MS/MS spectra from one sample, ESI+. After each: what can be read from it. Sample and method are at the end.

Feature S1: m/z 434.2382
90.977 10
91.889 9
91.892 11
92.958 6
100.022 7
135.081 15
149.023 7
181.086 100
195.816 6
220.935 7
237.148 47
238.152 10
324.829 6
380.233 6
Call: Tentative formulas, best first: C20H36NO9+ (score 0.18, explains 40%). Small ions: 135.081 C9H11O+. It comes off at 211 s.

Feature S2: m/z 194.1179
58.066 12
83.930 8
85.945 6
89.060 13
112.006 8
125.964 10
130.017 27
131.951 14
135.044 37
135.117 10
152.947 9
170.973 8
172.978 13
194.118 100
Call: Ion formula probably C11H16NO2+. It comes off at 229 s.

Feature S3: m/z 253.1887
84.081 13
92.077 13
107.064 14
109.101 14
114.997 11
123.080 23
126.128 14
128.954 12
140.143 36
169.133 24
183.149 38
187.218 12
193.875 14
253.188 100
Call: Small ions: 169.133 C9H17N2O+, 140.143 C9H18N+, 126.128 C8H16N+, 109.101 C8H13+, 84.081 C5H10N+. It comes off at 231 s.

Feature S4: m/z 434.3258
95.085 17 C7H11+
126.091 23 C7H12NO+
128.107 15 C7H14NO+
209.132 29 C16H17+
213.164 30 C16H21+
227.143 29 C16H19O+
227.179 17 C17H23+
319.241 42 C24H31+
335.237 18 C24H31O+ loss of C2H13NO3
337.252 100 C24H33O+ loss of C2H11NO3
338.256 15
355.263 24 C24H35O2+ loss of C2H9NO2
380.294 99 C26H38NO+ loss of 3 H2O
381.297 29
Call: [M+H-H2O]+ of C26H45NO5; best candidate, uncertain: CC(CCC(=O)OCCN)C1CCC2C3C(O)CC4CC(O)CCC4(C)C3CC(O)C12C. Likely class: Steroids and steroid derivatives. (p = 0.67). It comes off at 216 s.
Ranked candidates for C26H45NO5 [M+H-H2O]+: CC(CCC(=O)OCCN)C1CCC2C3C(O)CC4CC(O)CCC4(C)C3CC(O)C12C: 0.67; not listed: 0.33

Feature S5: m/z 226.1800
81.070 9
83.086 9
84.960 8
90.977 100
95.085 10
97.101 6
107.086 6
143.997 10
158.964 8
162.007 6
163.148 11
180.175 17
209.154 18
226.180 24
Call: Ion formula probably C13H24NO2+. Much of the strong signal is not assigned to this ion. It comes off at 230 s.

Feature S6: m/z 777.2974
243.113 7 C14H15N2O2+
255.113 2
271.144 3
285.123 18 C16H17N2O3+
286.127 3
299.139 100 C17H19N2O3+
300.142 21
301.118 3
301.155 5 C17H21N2O3+
303.134 23 C16H19N2O4+
304.137 4
Call: Ion formula probably C39H45N4O13+. Likely class: Tetrapyrroles and derivatives. (p = 0.77). It comes off at 235 s.

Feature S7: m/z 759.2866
52.018 4 C3H2N+
61.907 5
71.071 6
135.866 5
184.073 9
297.123 100 C17H17N2O3+
298.127 13
299.139 40 C17H19N2O3+
338.857 6
583.254 8
610.590 6
638.454 7
Call: Likely formula C39H42N4O12 ([M+H]+, ion C39H43N4O12+). Likely class: Tetrapyrroles and derivatives. (p = 0.82). It comes off at 235 s.

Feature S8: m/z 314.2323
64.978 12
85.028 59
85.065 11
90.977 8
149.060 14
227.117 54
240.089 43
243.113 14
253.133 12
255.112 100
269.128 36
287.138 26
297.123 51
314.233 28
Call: Composition C17H32NO4+; not identified further. This scan alone may not settle the call. Much of the strong signal is not assigned to this ion. It comes off at 229 s.

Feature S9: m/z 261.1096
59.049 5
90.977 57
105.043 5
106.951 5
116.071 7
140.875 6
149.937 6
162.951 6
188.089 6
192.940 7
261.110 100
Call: Composition C13H18NaO4+; not identified further. This ion alone may not settle the call. It comes off at 230 s.

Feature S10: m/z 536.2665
126.022 10 C2H8NO3S+
128.018 11
148.004 100
171.922 6
172.898 5
179.779 5
225.802 6
289.035 5 C9H14NaO7S+
297.055 5
301.079 5
411.250 19 C24H36NaO4+
412.252 9
502.011 6
532.642 8
Call: Composition C26H43NNaO7S+; not identified further. This scan alone may not settle the call. (p = 0.94). It comes off at 215 s.

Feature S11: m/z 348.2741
81.070 14 C6H9+
85.101 20 C6H13+
95.085 24 C7H11+
113.096 30 C7H13O+
121.101 18 C9H13+
139.112 17 C9H15O+
165.127 12 C11H17O+
185.117 25 C10H17O3+
211.133 11
259.206 11 C18H27O+ loss of H11NO4
277.216 46 C18H29O2+ loss of H9NO3
278.219 11
295.227 100 C18H31O3+ loss of 2 H2O + NH3
296.230 17
Call: Tentatively the lipid FA 18:1;O3 (C18H34O5, [M+NH4]+). (p = 0.55). It comes off at 248 s.

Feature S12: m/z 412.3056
159.117 4 C12H15+
171.117 4
173.133 3
187.148 3
199.149 3
213.128 5 C15H17O+
213.164 7 C16H21+
279.211 4 C21H27+
281.226 5 C21H29+
323.237 13 C23H31O+ loss of H11NO4
341.247 100 C23H33O2+ loss of H9NO3
342.250 27
359.258 30 C23H35O3+ loss of 2 H2O + NH3
360.261 10
Call: [M+NH4]+ of C23H38O5; best candidate, uncertain: Norcholic acid, CC(CC(=O)O)C1CCC2C3C(O)CC4CC(O)CCC4(C)C3CC(O)C12C. Likely class: Steroids and steroid derivatives. (p = 0.53). It comes off at 239 s.
Ranked candidates for C23H38O5 [M+NH4]+: Norcholic acid, CC(CC(=O)O)C1CCC2C3C(O)CC4CC(O)CCC4(C)C3CC(O)C12C: 0.53; CC(CCC(=O)O)C1CCC2C1C(O)CC1C2C(O)CC2CC(O)CCC21C: 0.08; CC(CCC(=O)O)C1CCC2C3C(O)CC4CC(O)CCC4C3CC(O)C12C: 0.05; Noravicholic acid, CC(CC(=O)O)C1C(O)CC2C3C(O)CC4CC(O)CCC4(C)C3CCC21C: 0.04; CC(CCC(=O)O)C1C(O)CC2C1CCC1C2C(O)CC2CC(O)CCC21C: 0.04; not listed: 0.26

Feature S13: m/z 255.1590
57.070 9 C4H9+
95.086 6 C7H11+
109.101 17 C8H13+
111.081 5 C7H11O+
121.102 5 C9H13+
135.081 5 C9H11O+
137.096 9 C9H13O+
139.076 10 C8H11O2+
149.133 10 C11H17+
151.148 16 C11H19+
167.143 7 C11H19O+ loss of C3H4O3
195.138 100 C12H19O2+ loss of C2H4O2
196.142 13
255.158 11 C14H23O4+ (precursor)
Call: Likely formula C14H22O4 ([M+H]+, ion C14H23O4+). (p = 0.88). It comes off at 253 s.

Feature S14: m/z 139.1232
56.943 4
56.965 15
70.065 7 C4H8N+ loss of C4H7N
72.937 4
74.097 26 C4H12N+ loss of C4H3N
96.081 4 C6H10N+ loss of C2H5N
97.076 4 C5H9N2+ loss of C3H6
97.991 4
98.096 6 C6H12N+ loss of C2H3N
111.092 5 C6H11N2+ loss of C2H4
111.968 6
113.964 12
116.972 7
139.123 100 C8H15N2+ (precursor)
Call: Ion formula probably C8H15N2+. This spectrum alone may not be enough to confirm it. (p = 0.78). It comes off at 237 s.
Ranked candidates for C8H14N2 [M+H]+: 5-methyl-6-propyl-2,3-dihydropyrazine, CCCC1=NCCN=C1C: 0.17; not listed: 0.83

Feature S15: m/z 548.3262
81.070 20 C6H9+
107.086 28 C8H11+
109.101 20 C8H13+
125.096 42 C8H13O+
143.107 21 C8H15O2+
145.101 20 C11H13+
253.195 38 C19H25+
271.206 21 C19H27O+
379.300 70
380.302 27
397.310 100
398.313 30
415.321 84
416.324 22
Call: Ion formula probably C27H50NO8S+. Likely class: Steroids and steroid derivatives. This scan alone may not settle the call. (p = 0.72). It comes off at 252 s.

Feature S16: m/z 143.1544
70.013 6
72.081 18 C4H10N+ loss of C4H9N
79.018 7
84.960 100
85.076 6 C4H9N2+ loss of C4H10
100.112 79 C6H14N+ loss of C2H5N
101.071 4
101.115 5
102.970 8
103.956 5
114.115 52
115.119 4
121.966 15
143.154 10 C8H19N2+ (precursor)
Call: Likely formula C8H18N2 ([M+H]+, ion C8H19N2+). (p = 0.75). It comes off at 222 s.

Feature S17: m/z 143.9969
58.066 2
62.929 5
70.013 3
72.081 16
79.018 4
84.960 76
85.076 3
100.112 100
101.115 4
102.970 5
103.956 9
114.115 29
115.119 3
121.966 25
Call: Likely inorganic or metal-containing ion. This scan alone may not settle the call. (p = 0.78). It comes off at 231 s.

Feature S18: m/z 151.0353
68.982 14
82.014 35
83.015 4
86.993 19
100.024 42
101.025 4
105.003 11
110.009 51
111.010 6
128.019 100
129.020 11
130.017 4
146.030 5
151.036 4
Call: Likely magnesium adduct ion: MgC5H7N2O2+. (p = 0.79). It comes off at 232 s.

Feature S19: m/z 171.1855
72.081 7 C4H10N+ loss of C6H13N
86.096 4 C5H12N+ loss of C5H11N
88.953 11
89.071 2
100.112 100 C6H14N+ loss of C4H9N
101.115 8
113.107 7 C6H13N2+ loss of C4H10
128.143 7 C8H18N+ loss of C2H5N
130.967 2
142.147 29
143.150 3
148.977 2
171.186 9 C10H23N2+ (precursor)
Call: Likely formula C10H22N2 ([M+H]+, ion C10H23N2+). (p = 0.89). It comes off at 222 s.
Ranked candidates for C10H22N2 [M+H]+: N,N,N',N'-tetraethylethene-1,2-diamine, CCN(C=CN(CC)CC)CC: 0.17; not listed: 0.83

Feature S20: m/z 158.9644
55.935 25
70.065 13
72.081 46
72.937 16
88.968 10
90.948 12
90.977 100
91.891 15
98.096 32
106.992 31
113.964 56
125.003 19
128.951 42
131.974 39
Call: Likely inorganic or metal-containing ion. (p = 0.80). It comes off at 240 s.

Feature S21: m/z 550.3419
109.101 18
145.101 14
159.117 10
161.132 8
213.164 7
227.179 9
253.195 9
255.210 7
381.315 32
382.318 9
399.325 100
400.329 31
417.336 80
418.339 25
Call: Composition C27H52NO8S+; not identified further. It comes off at 245 s.

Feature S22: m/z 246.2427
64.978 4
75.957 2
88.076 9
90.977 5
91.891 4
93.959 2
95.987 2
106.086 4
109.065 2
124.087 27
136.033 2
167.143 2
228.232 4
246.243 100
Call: Composition C14H32NO2+; not identified further. It comes off at 225 s.

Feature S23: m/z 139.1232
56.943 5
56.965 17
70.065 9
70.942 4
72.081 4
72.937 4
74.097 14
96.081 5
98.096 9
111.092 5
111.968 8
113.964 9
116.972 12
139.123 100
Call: Ion formula probably C8H15N2+. This spectrum alone may not be enough to confirm it. It comes off at 211 s.

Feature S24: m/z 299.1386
198.116 3 C13H14N2+•
211.123 3 C14H15N2+ loss of C3H4O3
212.131 5 C14H16N2+•
225.102 5 C14H13N2O+ loss of C3H6O2
239.118 4 C15H15N2O+ loss of C2H4O2
240.126 3 C15H16N2O+•
254.117 4 C16H16NO2+ loss of CH3NO
256.120 1
257.128 2 C15H17N2O2+ loss of C2H2O
271.144 21 C16H19N2O2+ loss of CO
272.147 3
282.112 2 C17H16NO3+ loss of NH3
284.115 6 C16H16N2O3+•
299.139 100 C17H19N2O3+ (precursor)
Call: Ion formula probably C17H19N2O3+. This scan alone may not settle the call. (p = 0.77). It comes off at 216 s.

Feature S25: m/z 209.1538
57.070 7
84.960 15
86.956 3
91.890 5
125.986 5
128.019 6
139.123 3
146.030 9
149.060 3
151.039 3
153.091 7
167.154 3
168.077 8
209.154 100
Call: Composition C13H21O2+; not identified further. This scan alone may not settle the call. It comes off at 224 s.

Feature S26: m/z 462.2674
107.086 12 C8H11+
126.022 100 C2H8NO3S+
159.117 16 C12H15+
185.133 10 C14H17+
199.148 18 C15H19+
208.064 21 C7H14NO4S+
209.132 32 C16H17+
213.164 16 C16H21+
227.143 25 C16H19O+
227.179 12 C17H23+
319.242 27 C24H31+
337.252 47 C24H33O+
338.256 12
462.267 21 C26H40NO4S+ (precursor)
Call: Ion formula probably C26H40NO4S+. May be an in-source fragment. (p = 0.64). It comes off at 216 s.

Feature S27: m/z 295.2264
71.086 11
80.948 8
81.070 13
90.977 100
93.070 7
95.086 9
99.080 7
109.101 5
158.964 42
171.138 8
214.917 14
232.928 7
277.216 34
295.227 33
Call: Composition C18H31O3+; not identified further. This scan alone may not settle the call. Much of the strong signal is not assigned to this ion. It comes off at 245 s.

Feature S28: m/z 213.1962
67.055 25 C5H7+
69.070 24 C5H9+
73.040 44 C2H5N2O+
81.070 65 C6H9+
83.086 39 C6H11+
88.076 29 C4H10NO+
95.085 100 C7H11+
100.112 43 C6H14N+
109.101 28 C8H13+
133.101 22
161.132 39
169.170 23 C10H21N2+ loss of C2H4O
179.143 26
213.196 50 C12H25N2O+ (precursor)
Call: Likely formula C12H24N2O ([M+H]+, ion C12H25N2O+). (p = 0.84). It comes off at 226 s.

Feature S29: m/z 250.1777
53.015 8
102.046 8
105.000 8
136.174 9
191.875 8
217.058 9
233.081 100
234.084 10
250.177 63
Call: Composition C13H25NNaO2+; not identified further. This ion alone may not settle the call. Much of the strong signal is not assigned to this ion. It comes off at 240 s.

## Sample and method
Organism: Mus sp.
Acquired on: Q Exactive
Preparation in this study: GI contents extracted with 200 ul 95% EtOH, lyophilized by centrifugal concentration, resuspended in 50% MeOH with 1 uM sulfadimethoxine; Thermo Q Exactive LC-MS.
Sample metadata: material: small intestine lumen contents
Study: Mice GI lumen contents
